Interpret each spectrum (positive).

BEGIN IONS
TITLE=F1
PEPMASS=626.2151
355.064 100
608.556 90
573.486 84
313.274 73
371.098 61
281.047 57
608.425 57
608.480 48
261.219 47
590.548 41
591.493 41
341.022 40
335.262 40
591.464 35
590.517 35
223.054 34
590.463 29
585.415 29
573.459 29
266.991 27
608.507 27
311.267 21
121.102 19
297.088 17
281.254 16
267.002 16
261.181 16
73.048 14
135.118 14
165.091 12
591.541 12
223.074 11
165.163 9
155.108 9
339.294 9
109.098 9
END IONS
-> Low-mass fragments fit 135.118 C10H15+, 121.102 C9H13+. No confident formula. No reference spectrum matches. It comes off at 609 s.

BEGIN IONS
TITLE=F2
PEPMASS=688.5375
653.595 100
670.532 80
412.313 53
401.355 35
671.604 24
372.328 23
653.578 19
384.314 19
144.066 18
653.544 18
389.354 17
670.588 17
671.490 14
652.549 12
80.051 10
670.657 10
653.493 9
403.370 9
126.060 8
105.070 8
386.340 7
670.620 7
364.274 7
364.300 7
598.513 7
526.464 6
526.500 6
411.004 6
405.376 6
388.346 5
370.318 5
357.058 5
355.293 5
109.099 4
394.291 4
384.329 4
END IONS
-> Losses from the precursor: H2O to 670.532. Low-mass fragments fit 144.066 C6H10NO3+, 105.070 C8H9+, 80.051 C5H6N+. No confident formula. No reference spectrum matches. It comes off at 620 s.

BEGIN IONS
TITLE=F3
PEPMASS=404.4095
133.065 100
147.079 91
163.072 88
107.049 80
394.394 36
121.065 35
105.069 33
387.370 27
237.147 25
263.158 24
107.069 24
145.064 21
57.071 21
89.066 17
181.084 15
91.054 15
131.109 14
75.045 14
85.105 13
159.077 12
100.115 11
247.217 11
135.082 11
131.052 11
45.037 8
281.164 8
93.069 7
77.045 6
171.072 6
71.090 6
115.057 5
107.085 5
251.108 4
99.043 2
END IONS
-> Low-mass fragments fit 93.069 C7H9+, 91.054 C7H7+. Commonly read as 91.054 (benzyl or tropylium), though other structures fit. No confident formula. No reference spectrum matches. It comes off at 620 s.

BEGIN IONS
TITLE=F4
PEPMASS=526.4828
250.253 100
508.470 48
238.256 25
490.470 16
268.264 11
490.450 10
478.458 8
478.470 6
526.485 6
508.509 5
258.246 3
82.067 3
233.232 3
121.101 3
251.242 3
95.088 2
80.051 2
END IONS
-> Formula candidates: C32H64NO4+ (score 0.95, explains 44%). If right, neutral C32H63NO4, [M+H]+. If C32H64NO4+: fragment formulas: 508.470 C32H62NO3+, 268.264 C17H34NO+, 250.253 C17H32N+. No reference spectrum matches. It comes off at 627 s.

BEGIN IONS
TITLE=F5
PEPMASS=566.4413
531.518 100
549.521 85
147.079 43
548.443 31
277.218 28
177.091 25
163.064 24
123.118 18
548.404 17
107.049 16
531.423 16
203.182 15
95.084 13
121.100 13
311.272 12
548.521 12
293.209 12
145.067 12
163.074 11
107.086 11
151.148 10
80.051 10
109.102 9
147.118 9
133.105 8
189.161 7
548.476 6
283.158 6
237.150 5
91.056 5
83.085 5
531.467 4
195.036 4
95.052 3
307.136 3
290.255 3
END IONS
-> Low-mass fragments fit 151.148 C11H19+, 147.118 C11H15+, 123.118 C9H15+, 109.102 C8H13+, 107.086 C8H11+. No confident formula. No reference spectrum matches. It comes off at 609 s.

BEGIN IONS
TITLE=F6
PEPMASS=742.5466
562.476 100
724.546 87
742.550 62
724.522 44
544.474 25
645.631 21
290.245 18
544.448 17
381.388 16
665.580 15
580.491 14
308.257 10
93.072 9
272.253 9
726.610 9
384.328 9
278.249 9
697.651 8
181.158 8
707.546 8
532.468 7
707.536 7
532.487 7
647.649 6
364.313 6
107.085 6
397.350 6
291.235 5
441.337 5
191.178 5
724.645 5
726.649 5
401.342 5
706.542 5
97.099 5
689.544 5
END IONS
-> Tentatively the lipid HexCer 35:3;O4 (C41H75NO10, [M+H]+). It comes off at 602 s.

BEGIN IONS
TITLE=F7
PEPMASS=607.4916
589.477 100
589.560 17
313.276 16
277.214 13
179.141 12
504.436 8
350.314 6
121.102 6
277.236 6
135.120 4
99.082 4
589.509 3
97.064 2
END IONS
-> Ion formula probably C37H67O6+. This scan alone may not settle the call. It comes off at 612 s.

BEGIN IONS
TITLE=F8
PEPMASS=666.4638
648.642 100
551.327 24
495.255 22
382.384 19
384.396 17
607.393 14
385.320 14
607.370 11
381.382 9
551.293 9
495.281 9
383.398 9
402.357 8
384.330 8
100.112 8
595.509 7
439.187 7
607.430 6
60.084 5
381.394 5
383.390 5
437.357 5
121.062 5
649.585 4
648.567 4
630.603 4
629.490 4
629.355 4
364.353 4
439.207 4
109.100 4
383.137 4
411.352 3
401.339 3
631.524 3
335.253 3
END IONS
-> Losses from the precursor: C3H9N to 607.393. Low-mass fragments fit 100.112 C6H14N+. No confident formula. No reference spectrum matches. It comes off at 623 s.

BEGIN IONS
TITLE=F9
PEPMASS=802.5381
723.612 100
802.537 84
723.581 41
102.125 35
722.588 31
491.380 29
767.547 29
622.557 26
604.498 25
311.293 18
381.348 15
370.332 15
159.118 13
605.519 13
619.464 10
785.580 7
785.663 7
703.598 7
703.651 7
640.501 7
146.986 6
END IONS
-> Ion formula probably C44H78NNaO8P+. Another ion of the same compound would help confirm this. It comes off at 610 s.
Peaks:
- 159.118 C12H15+
- 370.332 C22H44NO3+
- 723.581 C44H78NNaO5+•
- 802.537 C44H78NNaO8P+ precursor

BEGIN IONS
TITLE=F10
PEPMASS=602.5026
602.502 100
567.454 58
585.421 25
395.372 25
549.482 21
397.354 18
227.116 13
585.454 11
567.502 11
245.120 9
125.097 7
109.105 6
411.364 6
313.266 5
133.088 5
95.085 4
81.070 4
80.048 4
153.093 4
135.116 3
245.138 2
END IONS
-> Low-mass fragments fit 125.097 C8H13O+, 81.070 C6H9+. No confident formula. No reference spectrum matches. It comes off at 620 s.

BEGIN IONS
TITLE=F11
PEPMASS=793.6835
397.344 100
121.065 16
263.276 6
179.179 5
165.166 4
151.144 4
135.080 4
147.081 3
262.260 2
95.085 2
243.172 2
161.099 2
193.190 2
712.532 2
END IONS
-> Ion formula probably C56H89O2+. Another ion of the same compound would help confirm this. It comes off at 612 s.

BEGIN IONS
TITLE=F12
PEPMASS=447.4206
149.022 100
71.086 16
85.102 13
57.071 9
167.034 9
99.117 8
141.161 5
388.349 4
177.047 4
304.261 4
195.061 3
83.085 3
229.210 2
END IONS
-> Low-mass fragments fit 99.117 C7H15+, 71.086 C5H11+, 57.071 C4H9+. No confident formula. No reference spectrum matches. It comes off at 616 s.

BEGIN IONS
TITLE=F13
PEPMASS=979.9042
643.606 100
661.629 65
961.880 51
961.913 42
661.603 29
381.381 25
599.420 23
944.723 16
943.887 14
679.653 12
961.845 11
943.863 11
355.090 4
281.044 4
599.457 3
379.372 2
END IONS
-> Ion formula probably C65H119O5+. It comes off at 615 s.

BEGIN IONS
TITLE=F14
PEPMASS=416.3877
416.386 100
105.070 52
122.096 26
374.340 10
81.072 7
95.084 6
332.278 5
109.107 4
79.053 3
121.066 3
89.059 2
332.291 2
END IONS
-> Losses from the precursor: C3H6 to 374.340. Formula candidates: C28H50NO+ (score 0.87, explains 49%). If right, neutral C28H49NO, [M+H]+. If C28H50NO+: fragment formulas: 374.340 C25H44NO+, 122.096 C8H12N+, 105.070 C8H9+. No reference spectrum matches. It comes off at 613 s.

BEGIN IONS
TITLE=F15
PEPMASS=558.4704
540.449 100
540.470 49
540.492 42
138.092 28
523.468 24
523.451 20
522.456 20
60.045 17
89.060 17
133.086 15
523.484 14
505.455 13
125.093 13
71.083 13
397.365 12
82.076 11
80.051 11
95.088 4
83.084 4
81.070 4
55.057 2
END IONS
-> Low-mass fragments fit 138.092 C8H12NO+, 89.060 C4H9O2+, 60.045 C2H6NO+. Commonly read as 89.060 (polyethylene glycol unit), though other structures fit. No confident formula. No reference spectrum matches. It comes off at 620 s.

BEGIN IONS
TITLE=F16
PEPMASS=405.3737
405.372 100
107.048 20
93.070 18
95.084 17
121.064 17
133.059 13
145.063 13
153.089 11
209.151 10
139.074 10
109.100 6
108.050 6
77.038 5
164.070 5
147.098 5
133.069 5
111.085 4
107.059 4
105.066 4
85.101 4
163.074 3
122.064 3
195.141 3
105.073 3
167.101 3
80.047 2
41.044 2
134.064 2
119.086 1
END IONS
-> Low-mass fragments fit 119.086 C9H11+, 105.066 C3H9N2O2+, 93.070 C7H9+, 85.101 C6H13+, 77.038 C6H5+. No confident formula. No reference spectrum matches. It comes off at 617 s.

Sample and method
Source given for the study: unidentified soil organisms
MS platform: TripleTOF 5600
Sample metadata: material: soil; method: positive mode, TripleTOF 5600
Data set: Nitrogen deposition soil samples
MassIVE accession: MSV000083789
